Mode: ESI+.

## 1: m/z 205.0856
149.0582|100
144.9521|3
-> Tentative composition C12H13O3+. A better scan would help confirm this. Elutes at 29.1 min.

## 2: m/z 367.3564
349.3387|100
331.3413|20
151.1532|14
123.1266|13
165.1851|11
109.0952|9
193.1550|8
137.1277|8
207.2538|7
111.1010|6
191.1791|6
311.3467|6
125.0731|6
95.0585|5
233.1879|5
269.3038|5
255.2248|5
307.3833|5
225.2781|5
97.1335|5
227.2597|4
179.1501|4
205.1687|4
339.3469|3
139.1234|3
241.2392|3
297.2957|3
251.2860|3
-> Tentative composition C24H47O2+. Much of the strong signal is not assigned to this ion. Elutes at 29.1 min.

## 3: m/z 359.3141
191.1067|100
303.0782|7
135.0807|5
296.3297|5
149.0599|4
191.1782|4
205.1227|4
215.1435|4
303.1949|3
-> Tentative composition C21H43O4+. A better scan would help confirm this. Elutes at 29.0 min.

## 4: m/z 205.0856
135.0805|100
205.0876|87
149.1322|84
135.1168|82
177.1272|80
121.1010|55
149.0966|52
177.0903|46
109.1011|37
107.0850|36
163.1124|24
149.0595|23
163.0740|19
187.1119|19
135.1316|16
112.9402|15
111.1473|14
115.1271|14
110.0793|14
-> Ion formula C12H13O3+; adduct and structure open. Elutes at 28.0 min.

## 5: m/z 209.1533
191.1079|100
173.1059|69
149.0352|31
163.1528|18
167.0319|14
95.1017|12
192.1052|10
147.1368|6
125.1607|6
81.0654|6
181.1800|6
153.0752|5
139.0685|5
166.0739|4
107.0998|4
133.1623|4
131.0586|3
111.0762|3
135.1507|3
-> Tentative composition C13H21O2+. Much of the strong signal is not assigned to this ion. Elutes at 28.6 min.

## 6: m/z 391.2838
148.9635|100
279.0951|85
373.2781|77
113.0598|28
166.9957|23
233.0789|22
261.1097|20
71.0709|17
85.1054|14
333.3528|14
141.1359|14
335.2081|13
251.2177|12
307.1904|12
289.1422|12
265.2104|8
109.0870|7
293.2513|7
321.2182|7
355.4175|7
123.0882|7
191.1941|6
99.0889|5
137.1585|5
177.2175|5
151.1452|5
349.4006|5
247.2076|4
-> Tentative composition C24H39O4+. Much of the strong signal is not assigned to this ion. Elutes at 29.2 min.

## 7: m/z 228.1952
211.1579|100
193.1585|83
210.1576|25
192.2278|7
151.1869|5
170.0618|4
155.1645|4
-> Ion formula C13H26NO2+; adduct and structure open. A better scan would help confirm this. Elutes at 29.0 min.

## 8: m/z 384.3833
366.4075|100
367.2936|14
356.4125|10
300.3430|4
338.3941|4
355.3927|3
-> Tentative composition C24H50NO2+. A better scan would help confirm this. Much of the strong signal is not assigned to this ion. Elutes at 27.6 min.

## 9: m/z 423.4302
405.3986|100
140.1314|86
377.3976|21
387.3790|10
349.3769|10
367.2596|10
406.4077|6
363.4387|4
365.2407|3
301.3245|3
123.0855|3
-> Tentative composition C27H55N2O+. Elutes at 28.3 min.

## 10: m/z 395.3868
109.1010|100 "C8H13+"
123.1167|80 "C9H15+"
111.1166|63 "C8H15+"
151.1481|62 "C11H19+"
97.1009|52 "C7H13+"
137.1325|52 "C10H17+"
95.0852|42 "C7H11+"
125.1324|27 "C9H17+"
149.1324|26 "C11H17+"
165.1638|25 "C12H21+"
99.0914|24
191.1795|23 "C14H23+"
140.1433|19
127.1117|17 "C8H15O+"
193.1950|13 "C14H25+"
233.2263|12
179.1796|12 "C13H23+"
177.1637|10 "C13H21+"
135.1168|10 "C10H15+"
163.1481|9 "C12H19+"
139.1480|7 "C10H19+"
121.1010|6 "C9H13+"
377.3429|6
205.1949|6 "C15H25+"
235.2422|5 "C17H31+"
207.2105|5 "C15H27+"
339.2475|5
107.0853|5 "C8H11+"
-> Likely formula C26H50O2 ([M+H]+, ion C26H51O2+). Confidence 0.80. Elutes at 28.5 min.

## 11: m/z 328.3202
328.3216|100 "precursor"
311.2943|74 "C20H39O2+ loss of NH3"
310.3105|28 "C20H40NO+ loss of H2O"
95.0852|8 "C7H11+"
109.1011|6 "C8H13+"
298.3109|6 "C19H40NO+ loss of CH2O"
267.2682|6 "C18H35O+ loss of C2H7NO"
97.1009|5 "C7H13+"
123.1167|4 "C9H15+"
111.1167|4 "C8H15+"
212.2367|3 "C14H30N+"
156.1749|3 "C10H22N+"
-> [M+H]+ of C20H41NO2; probably NAE 18:0, CCCCCCCCCCCCCCCCCC(=O)NCCO or a near isomer. Class: Organonitrogen compounds. Confidence 0.70. Elutes at 28.2 min.
Possible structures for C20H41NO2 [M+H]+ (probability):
- NAE 18:0, CCCCCCCCCCCCCCCCCC(=O)NCCO (70%)
- not listed (30%)

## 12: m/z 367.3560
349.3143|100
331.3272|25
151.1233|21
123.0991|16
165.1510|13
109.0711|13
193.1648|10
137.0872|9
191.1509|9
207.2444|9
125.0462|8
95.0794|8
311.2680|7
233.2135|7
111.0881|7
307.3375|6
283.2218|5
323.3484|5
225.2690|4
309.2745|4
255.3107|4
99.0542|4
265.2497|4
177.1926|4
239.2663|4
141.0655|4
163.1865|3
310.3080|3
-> Tentative composition C24H47O2+. A better scan would help confirm this. Much of the strong signal is not assigned to this ion. Elutes at 28.0 min.

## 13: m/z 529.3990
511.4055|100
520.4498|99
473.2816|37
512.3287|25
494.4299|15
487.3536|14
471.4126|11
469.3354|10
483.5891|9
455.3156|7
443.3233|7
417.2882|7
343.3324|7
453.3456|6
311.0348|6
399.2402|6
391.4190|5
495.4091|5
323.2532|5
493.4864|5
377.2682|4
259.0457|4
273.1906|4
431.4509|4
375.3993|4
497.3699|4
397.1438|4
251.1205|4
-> Tentative composition C32H53N2O4+. Much of the strong signal is not assigned to this ion. Elutes at 28.0 min.

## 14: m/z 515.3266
403.2040|100 "C23H32O4P+"
459.2666|82 "C27H40O4P+ loss of C4H8"
515.3292|20 "precursor"
404.2076|16
460.2695|16
347.1413|11 "C19H24O4P+"
-> Likely formula C31H47O4P ([M+H]+, ion C31H48O4P+). Confidence 0.84. Elutes at 28.9 min.

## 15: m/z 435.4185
109.1011|100 "C8H13+"
123.1168|59 "C9H15+"
151.1481|52 "C11H19+"
95.0853|35 "C7H11+"
137.1325|34 "C10H17+"
111.1166|21 "C8H15+"
97.1009|19 "C7H13+"
417.3736|18
165.1638|15 "C12H21+"
149.1324|12 "C11H17+"
127.1117|11 "C8H15O+"
163.1480|11 "C12H19+"
191.1795|11 "C14H23+"
121.1010|10 "C9H13+"
125.1322|9 "C9H17+"
135.1171|8 "C10H15+"
379.2404|8
193.1949|8 "C14H25+"
123.0804|8 "C8H11O+"
177.1636|7 "C13H21+"
179.1798|7 "C13H23+"
205.1953|6 "C15H25+"
149.0600|6
399.3627|5
137.0961|5 "C9H13O+"
107.0853|5 "C8H11+"
139.1117|5 "C9H15O+"
155.1071|5 "C9H15O2+"
-> Likely formula C29H54O2 ([M+H]+, ion C29H55O2+). A better scan would help confirm this. Confidence 0.71. Elutes at 28.3 min.

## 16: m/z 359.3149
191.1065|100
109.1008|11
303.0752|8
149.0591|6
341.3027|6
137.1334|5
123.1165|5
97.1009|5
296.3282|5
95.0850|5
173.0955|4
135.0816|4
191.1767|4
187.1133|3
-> Tentative composition C21H43O4+. This ion alone may not settle the call. Elutes at 27.9 min.

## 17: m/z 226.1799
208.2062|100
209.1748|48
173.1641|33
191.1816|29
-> Tentative composition C13H24NO2+. This ion alone may not settle the call. Much of the strong signal is not assigned to this ion. Elutes at 28.6 min.

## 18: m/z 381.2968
381.2974|100 "precursor"
123.1168|16 "C9H15+"
109.1011|13 "C8H13+"
111.1167|10 "C8H15+"
137.1325|10 "C10H17+"
95.0852|9 "C7H11+"
97.1009|9 "C7H13+"
151.1483|6 "C11H19+"
149.1325|5 "C11H17+"
363.3254|4
335.3307|4
125.1321|4 "C9H17+"
177.1641|3 "C13H21+"
338.3765|3
135.1167|3 "C10H15+"
121.1011|3 "C9H13+"
165.1630|3 "C12H21+"
163.1485|3 "C12H19+"
125.0599|2 "C7H9O2+"
191.1795|2 "C14H23+"
107.0853|2 "C8H11+"
179.1791|2 "C13H23+"
113.0964|2 "C7H13O+"
153.0910|2 "C9H13O2+"
219.2103|2
163.1115|1 "C11H15O+"
193.1964|1
149.0590|1
-> Tentative composition C21H42NaO4+. Confidence 0.78. Elutes at 29.1 min.

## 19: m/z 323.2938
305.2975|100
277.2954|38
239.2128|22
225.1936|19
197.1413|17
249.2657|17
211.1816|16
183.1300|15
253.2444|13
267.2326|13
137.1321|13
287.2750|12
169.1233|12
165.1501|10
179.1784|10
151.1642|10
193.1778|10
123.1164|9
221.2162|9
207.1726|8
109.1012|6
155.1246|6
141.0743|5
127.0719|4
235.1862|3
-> Tentative composition C21H39O2+. A better scan would help confirm this. Much of the strong signal is not assigned to this ion. Elutes at 28.0 min.

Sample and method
Species: Homo sapiens
MS platform: LTQ Orbitrap Velos
Material: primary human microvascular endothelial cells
Treatment: icMERS-CoV infection
Time: 24 h
Extract: MPLEx chloroform phase (lipids)
Method: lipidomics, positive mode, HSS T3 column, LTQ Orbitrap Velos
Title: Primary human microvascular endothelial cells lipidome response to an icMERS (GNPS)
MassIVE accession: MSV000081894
